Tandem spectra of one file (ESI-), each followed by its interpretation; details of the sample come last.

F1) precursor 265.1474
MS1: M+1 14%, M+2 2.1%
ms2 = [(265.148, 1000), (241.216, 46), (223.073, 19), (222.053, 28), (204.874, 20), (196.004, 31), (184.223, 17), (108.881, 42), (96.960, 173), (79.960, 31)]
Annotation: Composition C12H25O4S-; not identified further. This scan alone may not settle the call. Retention time: 13.6 min. Energy setting: 15.

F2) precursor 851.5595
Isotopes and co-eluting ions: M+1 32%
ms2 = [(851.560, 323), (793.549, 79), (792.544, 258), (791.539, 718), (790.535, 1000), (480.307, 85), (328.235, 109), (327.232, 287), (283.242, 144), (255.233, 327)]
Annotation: Likely the lipid PC 38:6 (C46H80NO8P, [M+HCOO]-). The selected precursor is its M+1 isotope peak. Estimated probability 0.89. Retention time: 13.6 min. Energy setting: 15.

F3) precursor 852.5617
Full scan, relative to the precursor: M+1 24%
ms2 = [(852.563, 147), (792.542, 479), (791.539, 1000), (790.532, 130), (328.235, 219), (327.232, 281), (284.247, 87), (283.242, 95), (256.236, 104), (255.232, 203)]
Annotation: Ion formula probably C47H81NO10P-. The selected precursor is its M+2 isotope peak. Retention time: 13.8 min. Energy setting: 15.

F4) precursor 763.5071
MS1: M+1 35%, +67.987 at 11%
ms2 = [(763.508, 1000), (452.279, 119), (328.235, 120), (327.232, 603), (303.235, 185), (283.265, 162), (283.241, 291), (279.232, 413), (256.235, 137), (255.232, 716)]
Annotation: Likely the lipid PE 38:6 (C43H74NO8P, [M-H]-). The selected precursor is its M+1 isotope peak. Estimated probability 0.88. Retention time: 13.5 min. Energy setting: 15.

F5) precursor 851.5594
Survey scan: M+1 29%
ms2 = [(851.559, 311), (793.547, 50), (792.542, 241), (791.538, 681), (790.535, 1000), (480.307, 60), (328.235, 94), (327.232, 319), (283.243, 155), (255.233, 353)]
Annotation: Lipid PC 38:6 (C46H80NO8P, [M+HCOO]-); chains and positions are not fixed. The selected precursor is its M+1 isotope peak. Estimated probability 0.91. Retention time: 13.8 min. Energy setting: 15.

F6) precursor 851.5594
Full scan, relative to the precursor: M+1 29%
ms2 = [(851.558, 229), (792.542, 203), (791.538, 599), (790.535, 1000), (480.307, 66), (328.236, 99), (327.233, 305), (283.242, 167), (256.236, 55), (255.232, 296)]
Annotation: Lipid PC 38:6 (C46H80NO8P, [M+HCOO]-); chains and positions are not fixed. The selected precursor is its M+1 isotope peak. Estimated probability 0.91. Retention time: 13.8 min. Energy setting: 15.

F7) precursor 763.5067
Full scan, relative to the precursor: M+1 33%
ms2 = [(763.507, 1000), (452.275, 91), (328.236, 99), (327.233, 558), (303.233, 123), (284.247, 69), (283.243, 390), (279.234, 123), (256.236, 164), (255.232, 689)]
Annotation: Likely the lipid PE 38:6 (C43H74NO8P, [M-H]-). The selected precursor is its M+1 isotope peak. Estimated probability 0.88. Retention time: 13.3 min. Energy setting: 15.

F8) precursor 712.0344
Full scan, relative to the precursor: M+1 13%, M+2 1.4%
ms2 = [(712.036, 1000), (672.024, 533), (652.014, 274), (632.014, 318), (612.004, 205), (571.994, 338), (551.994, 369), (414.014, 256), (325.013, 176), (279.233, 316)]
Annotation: Losses from the precursor: C2H4O2 to 652.014. Retention time: 13.7 min. Energy setting: 15.

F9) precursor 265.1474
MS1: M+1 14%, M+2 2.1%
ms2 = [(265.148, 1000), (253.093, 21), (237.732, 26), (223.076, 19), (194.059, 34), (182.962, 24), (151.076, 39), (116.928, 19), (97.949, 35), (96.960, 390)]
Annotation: Ion C12H25O4S-, likely [M-H]- of C12H26O4S; structure open. Likely class: Organic sulfuric acids and derivatives. This scan alone may not settle the call. Estimated probability 0.89. Retention time: 13.7 min. Energy setting: 15.
Structure candidates for C12H26O4S [M-H]-, most likely first: Dodecyl sulfate, CCCCCCCCCCCCOS(=O)(=O)O 39%; 2-butyloctyl hydrogen sulfate, CCCCCCC(CCCC)COS(=O)(=O)O 6%; 7-methylundecyl hydrogen sulfate, CCCCC(C)CCCCCCOS(=O)(=O)O 5%; 4-methylundecyl hydrogen sulfate, CCCCCCCC(C)CCCOS(=O)(=O)O 4%; 2-methylundecyl hydrogen sulfate, CCCCCCCCCC(C)COS(=O)(=O)O 3%; something else 43%
Peaks: m/z 96.960 HO4S-; m/z 151.076 C9H11O2-; m/z 265.148 C12H25O4S- precursor

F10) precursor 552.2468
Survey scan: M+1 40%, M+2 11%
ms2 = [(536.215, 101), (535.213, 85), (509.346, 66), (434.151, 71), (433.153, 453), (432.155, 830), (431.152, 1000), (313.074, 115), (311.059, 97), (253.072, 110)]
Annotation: No confident match or formula. Retention time: 13.7 min. Energy setting: 15.

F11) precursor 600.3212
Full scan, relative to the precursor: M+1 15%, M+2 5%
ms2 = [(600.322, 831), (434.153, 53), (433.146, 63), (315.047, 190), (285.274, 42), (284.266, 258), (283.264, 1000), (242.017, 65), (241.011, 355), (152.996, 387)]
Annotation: Likely the lipid LPI 18:0 (C27H53O12P, [M-H]-). The selected precursor is its M+1 isotope peak. Estimated probability 0.79. Retention time: 13.4 min. Energy setting: 15.

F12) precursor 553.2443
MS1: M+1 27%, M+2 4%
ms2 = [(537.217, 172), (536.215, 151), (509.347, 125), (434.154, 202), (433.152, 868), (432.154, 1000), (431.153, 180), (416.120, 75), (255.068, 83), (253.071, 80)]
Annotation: Candidate ion formulas, none certain: C29H37N4O5S- (79% of fragment height). Retention time: 13.8 min. Energy setting: 15.

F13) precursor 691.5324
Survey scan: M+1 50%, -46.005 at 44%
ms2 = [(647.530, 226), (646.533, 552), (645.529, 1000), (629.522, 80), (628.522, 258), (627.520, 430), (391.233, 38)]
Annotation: Reads as inorganic or metal-containing ion. This scan alone may not settle the call. Estimated probability 0.78. Retention time: 13.8 min. Energy setting: 15.

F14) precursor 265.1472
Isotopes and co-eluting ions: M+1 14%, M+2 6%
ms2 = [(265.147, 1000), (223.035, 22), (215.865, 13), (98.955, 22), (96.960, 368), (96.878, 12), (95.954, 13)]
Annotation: Ion C12H25O4S-, likely [M-H]- of C12H26O4S; structure open. Likely class: Organic sulfuric acids and derivatives. This scan alone may not settle the call. Estimated probability 0.89. Retention time: 13.7 min. Energy setting: 15.
Structure candidates for C12H26O4S [M-H]-, most likely first: Dodecyl sulfate, CCCCCCCCCCCCOS(=O)(=O)O 39%; 2-butyloctyl hydrogen sulfate, CCCCCCC(CCCC)COS(=O)(=O)O 6%; 7-methylundecyl hydrogen sulfate, CCCCC(C)CCCCCCOS(=O)(=O)O 5%; 4-methylundecyl hydrogen sulfate, CCCCCCCC(C)CCCOS(=O)(=O)O 4%; 2-methylundecyl hydrogen sulfate, CCCCCCCCCC(C)COS(=O)(=O)O 3%; something else 43%
Peaks: m/z 96.960 HO4S-; m/z 265.147 C12H25O4S- precursor

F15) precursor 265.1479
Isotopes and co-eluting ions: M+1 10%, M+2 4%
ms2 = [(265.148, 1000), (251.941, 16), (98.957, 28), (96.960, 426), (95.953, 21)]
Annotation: Ion C12H25O4S-, likely [M-H]- of C12H26O4S; structure open. This scan alone may not settle the call. Estimated probability 0.88. Retention time: 13.8 min. Energy setting: 15.
Structure candidates for C12H26O4S [M-H]-, most likely first: Dodecyl sulfate, CCCCCCCCCCCCOS(=O)(=O)O 35%; 2-butyloctyl hydrogen sulfate, CCCCCCC(CCCC)COS(=O)(=O)O 5%; 7-methylundecyl hydrogen sulfate, CCCCC(C)CCCCCCOS(=O)(=O)O 4%; 4-methylundecyl hydrogen sulfate, CCCCCCCC(C)CCCOS(=O)(=O)O 4%; 2-methylundecyl hydrogen sulfate, CCCCCCCCCC(C)COS(=O)(=O)O 3%; something else 49%
Peaks: m/z 96.960 HO4S-; m/z 265.148 C12H25O4S- precursor

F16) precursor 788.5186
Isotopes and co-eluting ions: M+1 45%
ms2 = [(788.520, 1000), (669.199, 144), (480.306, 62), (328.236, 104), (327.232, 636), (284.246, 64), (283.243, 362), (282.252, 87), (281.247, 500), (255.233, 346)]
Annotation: Ion formula probably C45H75NO8P-. This spectrum alone may not be enough to confirm it. Estimated probability 0.74. Retention time: 13.6 min. Energy setting: 15.
Peaks: m/z 255.233 C16H31O2-; m/z 283.243 C21H31-; m/z 327.232 C22H31O2-; m/z 788.520 C45H75NO8P- precursor

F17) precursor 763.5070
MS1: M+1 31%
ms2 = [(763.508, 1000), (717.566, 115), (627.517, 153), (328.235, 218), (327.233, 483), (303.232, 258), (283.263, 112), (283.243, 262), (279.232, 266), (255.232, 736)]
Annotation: Likely the lipid PE 38:6 (C43H74NO8P, [M-H]-). The selected precursor is its M+1 isotope peak. Estimated probability 0.88. Retention time: 13.4 min. Energy setting: 15.

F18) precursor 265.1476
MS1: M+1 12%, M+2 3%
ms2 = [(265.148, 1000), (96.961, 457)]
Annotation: Tentatively Dodecyl sulfate, CCCCCCCCCCCCOS(=O)(=O)O or a related isomer (C12H26O4S, [M-H]-). Likely class: Organic sulfuric acids and derivatives. Estimated probability 0.65. Retention time: 13.9 min. Energy setting: 15.
Structure candidates for C12H26O4S [M-H]-, most likely first: Dodecyl sulfate, CCCCCCCCCCCCOS(=O)(=O)O 65%; something else 35%
Peaks: m/z 96.961 HO4S-; m/z 265.148 C12H25O4S- precursor

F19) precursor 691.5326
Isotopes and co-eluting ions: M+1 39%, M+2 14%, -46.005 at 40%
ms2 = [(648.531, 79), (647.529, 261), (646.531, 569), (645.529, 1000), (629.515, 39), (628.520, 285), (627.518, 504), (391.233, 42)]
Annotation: Reads as inorganic or metal-containing ion. This scan alone may not settle the call. Estimated probability 0.78. Retention time: 13.9 min. Energy setting: 15.

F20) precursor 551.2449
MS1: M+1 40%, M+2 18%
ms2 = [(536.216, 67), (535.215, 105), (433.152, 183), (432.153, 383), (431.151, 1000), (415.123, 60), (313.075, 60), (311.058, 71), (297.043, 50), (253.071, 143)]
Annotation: Unknown. Retention time: 13.3 min. Energy setting: 15.

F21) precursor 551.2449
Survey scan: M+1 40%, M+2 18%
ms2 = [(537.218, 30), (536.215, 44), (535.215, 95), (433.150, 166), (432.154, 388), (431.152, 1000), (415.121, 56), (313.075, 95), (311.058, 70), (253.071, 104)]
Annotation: Not annotated. Retention time: 13.3 min. Energy setting: 15.

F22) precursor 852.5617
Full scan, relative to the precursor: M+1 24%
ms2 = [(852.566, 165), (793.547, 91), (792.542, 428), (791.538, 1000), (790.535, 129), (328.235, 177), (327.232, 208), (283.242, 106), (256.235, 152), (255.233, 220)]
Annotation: Ion formula probably C47H81NO10P-. The selected precursor is its M+2 isotope peak. Retention time: 13.7 min. Energy setting: 15.

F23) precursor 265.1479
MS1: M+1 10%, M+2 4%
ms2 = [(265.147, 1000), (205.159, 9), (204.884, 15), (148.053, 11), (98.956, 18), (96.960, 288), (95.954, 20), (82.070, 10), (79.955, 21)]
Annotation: Ion C12H25O4S-, likely [M-H]- of C12H26O4S; structure open. This scan alone may not settle the call. Estimated probability 0.89. Retention time: 13.8 min. Energy setting: 15.
Structure candidates for C12H26O4S [M-H]-, most likely first: Dodecyl sulfate, CCCCCCCCCCCCOS(=O)(=O)O 39%; 2-butyloctyl hydrogen sulfate, CCCCCCC(CCCC)COS(=O)(=O)O 6%; 7-methylundecyl hydrogen sulfate, CCCCC(C)CCCCCCOS(=O)(=O)O 5%; 4-methylundecyl hydrogen sulfate, CCCCCCCC(C)CCCOS(=O)(=O)O 4%; 2-methylundecyl hydrogen sulfate, CCCCCCCCCC(C)COS(=O)(=O)O 3%; something else 43%
Peaks: m/z 96.960 HO4S-; m/z 265.147 C12H25O4S- precursor

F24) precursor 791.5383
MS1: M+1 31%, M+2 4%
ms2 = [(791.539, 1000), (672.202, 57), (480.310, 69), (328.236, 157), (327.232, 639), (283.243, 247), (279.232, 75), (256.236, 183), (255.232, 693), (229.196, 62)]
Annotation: Lipid PE 40:6 (C45H78NO8P, [M-H]-); chains and positions are not fixed. The selected precursor is its M+1 isotope peak. Estimated probability 0.90. Retention time: 13.8 min. Energy setting: 15.

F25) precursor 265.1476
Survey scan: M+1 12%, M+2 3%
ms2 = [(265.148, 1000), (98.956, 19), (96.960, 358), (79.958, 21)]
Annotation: Ion C12H25O4S-, likely [M-H]- of C12H26O4S; structure open. This scan alone may not settle the call. Estimated probability 0.89. Retention time: 13.9 min. Energy setting: 15.
Structure candidates for C12H26O4S [M-H]-, most likely first: Dodecyl sulfate, CCCCCCCCCCCCOS(=O)(=O)O 39%; 2-butyloctyl hydrogen sulfate, CCCCCCC(CCCC)COS(=O)(=O)O 6%; 7-methylundecyl hydrogen sulfate, CCCCC(C)CCCCCCOS(=O)(=O)O 5%; 4-methylundecyl hydrogen sulfate, CCCCCCCC(C)CCCOS(=O)(=O)O 4%; 2-methylundecyl hydrogen sulfate, CCCCCCCCCC(C)COS(=O)(=O)O 3%; something else 43%
Peaks: m/z 96.960 HO4S-; m/z 265.148 C12H25O4S- precursor

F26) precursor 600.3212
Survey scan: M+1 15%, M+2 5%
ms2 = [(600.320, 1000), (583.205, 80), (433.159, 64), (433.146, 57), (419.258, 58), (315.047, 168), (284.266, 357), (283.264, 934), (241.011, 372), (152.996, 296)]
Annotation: Likely the lipid LPI 18:0 (C27H53O12P, [M-H]-). The selected precursor is its M+1 isotope peak. Estimated probability 0.79. Retention time: 13.4 min. Energy setting: 15.

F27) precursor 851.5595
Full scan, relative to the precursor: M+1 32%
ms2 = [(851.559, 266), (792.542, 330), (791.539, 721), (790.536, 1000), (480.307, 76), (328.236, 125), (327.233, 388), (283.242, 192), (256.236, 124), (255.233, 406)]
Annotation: Likely the lipid PC 38:6 (C46H80NO8P, [M+HCOO]-). The selected precursor is its M+1 isotope peak. Estimated probability 0.89. Retention time: 13.7 min. Energy setting: 15.

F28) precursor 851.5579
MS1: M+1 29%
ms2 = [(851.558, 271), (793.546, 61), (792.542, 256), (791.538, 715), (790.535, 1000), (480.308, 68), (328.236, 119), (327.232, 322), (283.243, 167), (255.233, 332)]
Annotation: Lipid PC 38:6 (C46H80NO8P, [M+HCOO]-); chains and positions are not fixed. The selected precursor is its M+1 isotope peak. Estimated probability 0.91. Retention time: 13.7 min. Energy setting: 15.

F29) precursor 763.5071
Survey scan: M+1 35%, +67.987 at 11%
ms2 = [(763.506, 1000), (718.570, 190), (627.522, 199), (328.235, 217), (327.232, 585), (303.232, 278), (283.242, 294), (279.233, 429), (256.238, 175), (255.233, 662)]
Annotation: Likely the lipid PE 38:6 (C43H74NO8P, [M-H]-). The selected precursor is its M+1 isotope peak. Estimated probability 0.88. Retention time: 13.5 min. Energy setting: 15.

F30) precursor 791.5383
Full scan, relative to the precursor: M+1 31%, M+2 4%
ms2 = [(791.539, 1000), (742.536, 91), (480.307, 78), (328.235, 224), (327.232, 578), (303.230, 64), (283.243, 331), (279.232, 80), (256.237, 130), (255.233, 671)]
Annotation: Lipid PE 40:6 (C45H78NO8P, [M-H]-); chains and positions are not fixed. The selected precursor is its M+1 isotope peak. Estimated probability 0.90. Retention time: 13.7 min. Energy setting: 15.

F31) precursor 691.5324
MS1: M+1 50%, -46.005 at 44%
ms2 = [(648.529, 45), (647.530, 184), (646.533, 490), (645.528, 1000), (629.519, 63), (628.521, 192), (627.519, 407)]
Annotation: Reads as inorganic or metal-containing ion. This scan alone may not settle the call. Estimated probability 0.78. Retention time: 13.8 min. Energy setting: 15.

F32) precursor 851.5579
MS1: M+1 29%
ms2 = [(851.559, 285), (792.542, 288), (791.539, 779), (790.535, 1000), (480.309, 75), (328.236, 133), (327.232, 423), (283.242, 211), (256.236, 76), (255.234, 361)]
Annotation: Lipid PC 38:6 (C46H80NO8P, [M+HCOO]-); chains and positions are not fixed. The selected precursor is its M+1 isotope peak. Estimated probability 0.91. Retention time: 13.7 min. Energy setting: 15.

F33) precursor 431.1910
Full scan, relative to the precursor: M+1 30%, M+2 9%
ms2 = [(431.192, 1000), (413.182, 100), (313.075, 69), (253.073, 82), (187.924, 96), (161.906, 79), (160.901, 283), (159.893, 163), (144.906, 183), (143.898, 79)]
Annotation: Losses from the precursor: H2O to 413.182. Retention time: 13.8 min. Energy setting: 15.

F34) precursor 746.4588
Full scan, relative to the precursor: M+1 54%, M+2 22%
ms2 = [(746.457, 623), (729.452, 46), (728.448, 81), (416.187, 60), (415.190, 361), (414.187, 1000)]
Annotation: Candidate ion formulas, none certain: C49H61FNO4- (79% of fragment height). Retention time: 13.3 min. Energy setting: 15.

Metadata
MS platform: Waters SYNAPT G2-S
